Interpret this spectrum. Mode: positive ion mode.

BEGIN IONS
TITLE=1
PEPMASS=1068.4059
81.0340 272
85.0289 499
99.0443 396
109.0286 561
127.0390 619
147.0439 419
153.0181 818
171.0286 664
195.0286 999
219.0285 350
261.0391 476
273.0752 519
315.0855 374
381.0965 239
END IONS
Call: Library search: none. Formula: undetermined. Small ions: 127.0390 C6H7O3+, 109.0286 C6H5O2+, 99.0443 C5H7O2+, 85.0289 C4H5O2+, 81.0340 C5H5O+. Energy setting: 27.5.

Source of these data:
Study organism: Cycas revoluta
Mass spectrometer: Q Exactive
Project: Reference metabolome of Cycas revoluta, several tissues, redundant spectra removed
